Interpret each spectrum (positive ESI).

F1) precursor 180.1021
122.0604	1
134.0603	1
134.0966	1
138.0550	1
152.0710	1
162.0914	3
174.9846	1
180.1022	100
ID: Neutral losses: H2O to 162.0914, C2H4 to 152.0710, C3H6 to 138.0550, CH2O2 to 134.0966. Ion C10H14NO2+, likely [M+H]+ of C10H13NO2; structure open. Confidence 0.80. Observed at 1.5 min.
Possible structures for C10H13NO2 [M+H]+ (probability): fusaric acid, CCCCc1ccc(C(=O)O)nc1 0.07 | CC(O)=C1CC(=O)C2=C1CCCN2 0.06 | other 0.87

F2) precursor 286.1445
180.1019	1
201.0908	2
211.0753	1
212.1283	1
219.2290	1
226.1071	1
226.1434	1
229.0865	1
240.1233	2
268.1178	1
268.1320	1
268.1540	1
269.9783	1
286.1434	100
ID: Ion C17H20NO3+, likely [M+H]+ of C17H19NO3; structure open. Observed at 1.6 min.

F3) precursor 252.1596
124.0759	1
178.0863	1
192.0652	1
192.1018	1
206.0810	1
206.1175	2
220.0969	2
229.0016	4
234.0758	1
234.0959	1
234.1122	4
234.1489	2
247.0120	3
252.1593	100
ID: Neutral losses: H2O to 234.1489, C2H6O to 206.1175. Best ion formula, uncertain: C14H22NO3+. Observed at 1.6 min.

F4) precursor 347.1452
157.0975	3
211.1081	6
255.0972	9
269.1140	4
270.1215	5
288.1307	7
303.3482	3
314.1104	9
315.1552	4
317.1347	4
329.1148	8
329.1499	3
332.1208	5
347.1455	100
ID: Neutral losses: CH2O to 317.1347. Ion C14H23N2O8+, likely [M+H]+ of C14H22N2O8; structure open. Observed at 1.6 min.

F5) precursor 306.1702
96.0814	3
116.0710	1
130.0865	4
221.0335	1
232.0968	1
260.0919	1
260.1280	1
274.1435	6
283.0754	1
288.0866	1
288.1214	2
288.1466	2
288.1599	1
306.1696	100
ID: Neutral losses: H2O to 288.1599, C2H6O to 260.1280. The ion is C17H24NO4+. Observed at 1.9 min.

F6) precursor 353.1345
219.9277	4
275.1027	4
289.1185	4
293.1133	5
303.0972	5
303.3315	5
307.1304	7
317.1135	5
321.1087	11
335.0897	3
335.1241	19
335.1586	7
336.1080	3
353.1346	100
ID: Neutral losses: H2O to 335.1241, CH4O to 321.1087, CH2O2 to 307.1304, C2H4O2 to 293.1133. Best ion formula, uncertain: C16H21N2O7+. Confidence 0.83. Observed at 2.2 min.

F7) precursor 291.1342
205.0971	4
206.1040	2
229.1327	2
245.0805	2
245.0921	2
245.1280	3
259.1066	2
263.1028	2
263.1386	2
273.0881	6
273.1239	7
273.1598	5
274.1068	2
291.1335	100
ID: Neutral losses: H2O to 273.1239, C2H4 to 263.1028, C2H6O to 245.0921. Fragments: 273.1239 C15H17N2O3+, 263.1028 C13H15N2O4+, 205.0971 C11H13N2O2+. The ion is C15H19N2O4+. Observed at 2.2 min.

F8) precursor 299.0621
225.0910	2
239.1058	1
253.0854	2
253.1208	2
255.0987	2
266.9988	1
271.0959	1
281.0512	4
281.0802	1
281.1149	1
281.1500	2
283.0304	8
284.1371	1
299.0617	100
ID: Neutral losses: H2O to 281.0512. No formula scored well. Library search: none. Observed at 2.3 min.

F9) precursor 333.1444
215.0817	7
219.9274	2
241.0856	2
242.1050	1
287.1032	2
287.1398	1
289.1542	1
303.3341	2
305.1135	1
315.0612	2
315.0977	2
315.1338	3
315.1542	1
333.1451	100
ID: Neutral losses: H2O to 315.1338, C2H4 to 305.1135, CH2O2 to 287.1398, C2H6O to 287.1032. Assigned ions: 315.1338 C17H19N2O4+, 287.1032 C15H15N2O4+, 241.0856 C15H13O3+, 215.0817 C12H11N2O2+. Best ion formula, uncertain: C17H21N2O5+. Confidence 0.66. Observed at 2.3 min.

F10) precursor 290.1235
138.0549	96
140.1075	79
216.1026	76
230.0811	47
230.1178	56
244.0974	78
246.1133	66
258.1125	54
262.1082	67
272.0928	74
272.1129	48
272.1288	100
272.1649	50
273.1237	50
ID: Neutral losses: H2O to 272.1129. Best ion formula, uncertain: C12H20NO7+. Observed at 2.4 min.

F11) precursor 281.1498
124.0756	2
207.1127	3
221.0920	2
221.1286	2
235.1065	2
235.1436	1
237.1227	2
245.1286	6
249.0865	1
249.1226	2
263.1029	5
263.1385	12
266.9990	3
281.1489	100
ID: Neutral losses: 2 H2O to 245.1286, C2H4O2 to 221.1286. The ion is C14H21N2O4+. Observed at 2.6 min.

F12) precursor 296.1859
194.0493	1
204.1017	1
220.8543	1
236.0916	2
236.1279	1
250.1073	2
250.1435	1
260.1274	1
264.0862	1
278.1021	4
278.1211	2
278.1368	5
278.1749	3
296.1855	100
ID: Best ion formula, uncertain: C16H26NO4+. A better scan would help confirm this. Observed at 3.0 min.

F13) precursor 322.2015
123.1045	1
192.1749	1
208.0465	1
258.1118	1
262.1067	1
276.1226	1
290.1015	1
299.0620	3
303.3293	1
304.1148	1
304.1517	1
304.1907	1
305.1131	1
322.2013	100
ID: Neutral losses: H2O to 304.1907. Best ion formula, uncertain: C18H28NO4+. The call may need more than this one scan. Observed at 3.0 min.

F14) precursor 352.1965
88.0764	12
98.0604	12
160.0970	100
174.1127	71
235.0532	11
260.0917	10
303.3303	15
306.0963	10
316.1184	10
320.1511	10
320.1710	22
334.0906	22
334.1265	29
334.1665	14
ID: Neutral losses: CH4O to 320.1710. Ion C15H30NO8+, likely [M+H]+ of C15H29NO8; structure open. A better scan would help confirm this. Confidence 0.71. Observed at 3.0 min.

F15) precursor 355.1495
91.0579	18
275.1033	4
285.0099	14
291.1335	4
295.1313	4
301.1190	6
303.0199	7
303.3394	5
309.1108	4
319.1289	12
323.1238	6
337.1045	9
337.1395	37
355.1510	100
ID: Neutral losses: H2O to 337.1395, CH4O to 323.1238, 2 H2O to 319.1289, 3 H2O to 301.1190. Ion C16H23N2O7+, likely [M+H]+ of C16H22N2O7; structure open. Confidence 0.71. Observed at 3.0 min.

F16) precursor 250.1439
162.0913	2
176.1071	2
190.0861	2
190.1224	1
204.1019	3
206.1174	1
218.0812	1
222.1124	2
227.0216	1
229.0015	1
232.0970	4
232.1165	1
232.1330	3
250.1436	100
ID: Neutral losses: H2O to 232.1330, C2H4 to 222.1124, C2H6O to 204.1019, C2H4O2 to 190.1224. The ion is C14H20NO3+. Confidence 0.99. Observed at 3.2 min.

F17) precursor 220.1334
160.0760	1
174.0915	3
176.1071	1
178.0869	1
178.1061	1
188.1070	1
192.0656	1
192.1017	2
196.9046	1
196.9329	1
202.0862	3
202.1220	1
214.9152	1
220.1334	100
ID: Neutral losses: C2H4 to 192.1017, CH4O to 188.1070, C3H6 to 178.0869, C2H6O to 174.0915. The ion is C13H18NO2+. Confidence 0.95. Observed at 3.4 min.

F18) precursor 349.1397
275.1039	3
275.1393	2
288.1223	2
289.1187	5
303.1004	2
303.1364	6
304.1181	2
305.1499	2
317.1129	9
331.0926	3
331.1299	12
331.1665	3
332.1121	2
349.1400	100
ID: Neutral losses: H2O to 331.1299, CO2 to 305.1499, C2H4O2 to 289.1187, C2H2O3 to 275.1393. The ion is C17H21N2O6+. A better scan would help confirm this. Confidence 0.95. Observed at 3.4 min.

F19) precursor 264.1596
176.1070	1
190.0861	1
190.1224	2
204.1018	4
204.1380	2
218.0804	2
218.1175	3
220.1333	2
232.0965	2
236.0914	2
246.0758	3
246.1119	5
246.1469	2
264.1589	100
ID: Neutral losses: C2H6O to 218.1175, C2H4O2 to 204.1380. Peaks explained: 220.1333 C13H18NO2+, 218.1175 C13H16NO2+, 204.1018 C12H14NO2+. Best ion formula, uncertain: C15H22NO3+. Confidence 0.87. Observed at 3.4 min.

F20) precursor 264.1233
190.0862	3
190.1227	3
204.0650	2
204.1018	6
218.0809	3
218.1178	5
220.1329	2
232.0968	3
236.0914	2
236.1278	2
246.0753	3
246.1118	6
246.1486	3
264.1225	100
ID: Neutral losses: CH4O to 232.0968, CH2O2 to 218.1178, C2H4O2 to 204.1018, C2H2O3 to 190.1227. The ion is C14H18NO4+. Confidence 0.97. Observed at 3.4 min.

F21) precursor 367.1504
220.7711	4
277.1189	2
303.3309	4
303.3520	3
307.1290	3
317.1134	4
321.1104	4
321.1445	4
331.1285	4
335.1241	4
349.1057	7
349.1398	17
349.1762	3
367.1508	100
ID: Neutral losses: H2O to 349.1398, CH4O to 335.1241, C2H6O to 321.1104, C2H4O2 to 307.1290. Best ion formula, uncertain: C17H23N2O7+. Confidence 0.57. Observed at 3.5 min.

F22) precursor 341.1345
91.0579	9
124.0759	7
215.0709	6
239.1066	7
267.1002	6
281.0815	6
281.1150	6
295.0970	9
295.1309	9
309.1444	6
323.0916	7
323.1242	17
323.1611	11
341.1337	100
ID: Neutral losses: H2O to 323.1242, CH2O2 to 295.1309, C2H4O2 to 281.1150. Best ion formula, uncertain: C15H21N2O7+. Another ion of the same compound would help confirm this. Observed at 3.7 min.

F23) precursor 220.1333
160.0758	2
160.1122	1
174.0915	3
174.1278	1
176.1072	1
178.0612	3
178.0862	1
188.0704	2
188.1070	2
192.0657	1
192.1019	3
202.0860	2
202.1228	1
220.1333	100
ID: Neutral losses: H2O to 202.1228, C2H4 to 192.1019, CH4O to 188.1070, C2H6O to 174.0915. Assigned ions: 192.1019 C11H14NO2+, 188.1070 C12H14NO+, 174.0915 C11H12NO+. The ion is C13H18NO2+. Confidence 0.95. Observed at 3.9 min.

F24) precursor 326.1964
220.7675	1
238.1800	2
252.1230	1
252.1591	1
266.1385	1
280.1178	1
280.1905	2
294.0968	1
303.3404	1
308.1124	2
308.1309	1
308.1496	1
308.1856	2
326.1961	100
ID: Neutral losses: H2O to 308.1856, CH2O2 to 280.1905. No formula scored well. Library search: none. Observed at 3.9 min.

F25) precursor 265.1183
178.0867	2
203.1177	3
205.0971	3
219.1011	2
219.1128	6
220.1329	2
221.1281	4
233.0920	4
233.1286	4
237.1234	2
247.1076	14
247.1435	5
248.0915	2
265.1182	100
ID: Neutral losses: H2O to 247.1076, CH4O to 233.0920, CO2 to 221.1281, CH2O2 to 219.1128. The ion is C13H17N2O4+. A better scan would help confirm this. Confidence 0.95. Observed at 3.9 min.

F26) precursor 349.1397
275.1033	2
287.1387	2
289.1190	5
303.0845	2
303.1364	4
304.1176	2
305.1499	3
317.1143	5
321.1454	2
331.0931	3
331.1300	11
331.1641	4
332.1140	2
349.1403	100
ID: Neutral losses: H2O to 331.1300, CH4O to 317.1143, CO2 to 305.1499, C2H4O2 to 289.1190. Best ion formula, uncertain: C17H21N2O6+. A better scan would help confirm this. Confidence 0.87. Observed at 4.0 min.

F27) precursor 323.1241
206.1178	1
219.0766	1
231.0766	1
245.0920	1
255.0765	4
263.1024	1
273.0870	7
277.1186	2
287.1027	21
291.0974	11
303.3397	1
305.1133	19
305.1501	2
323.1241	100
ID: Neutral losses: H2O to 305.1133, 2 H2O to 287.1027, CH2O2 to 277.1186. Peaks explained: 305.1133 C15H17N2O5+, 291.0974 C14H15N2O5+, 287.1027 C15H15N2O4+, 273.0870 C14H13N2O4+. Ion C15H19N2O6+, likely [M+H]+ of C15H18N2O6; structure open. Confidence 0.90. Observed at 4.2 min.

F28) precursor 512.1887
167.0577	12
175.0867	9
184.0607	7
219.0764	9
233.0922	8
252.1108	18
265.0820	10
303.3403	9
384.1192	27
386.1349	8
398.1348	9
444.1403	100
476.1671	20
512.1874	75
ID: Probably not a sample metabolite as such: calcium adduct ion, CaC18H36N2O12+. Confidence 0.55. Observed at 4.2 min.

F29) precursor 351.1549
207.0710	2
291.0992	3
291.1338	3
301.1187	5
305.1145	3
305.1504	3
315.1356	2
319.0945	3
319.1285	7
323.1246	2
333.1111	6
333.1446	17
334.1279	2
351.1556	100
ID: Neutral losses: H2O to 333.1446, CH4O to 319.1285, CH2O2 to 305.1504, C2H6O to 305.1145. Best ion formula, uncertain: C17H23N2O6+. Confidence 0.75. Observed at 4.5 min.

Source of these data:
Listed for the study as a whole: Synechococcus, environmental samples
Acquired on: Orbitrap QExactive HF
Preparation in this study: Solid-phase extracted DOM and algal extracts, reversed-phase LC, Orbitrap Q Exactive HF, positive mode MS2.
Material: mixture of algal extract and marine DOM
Dataset: DOM Interlab-LCMS 2021 - lab15
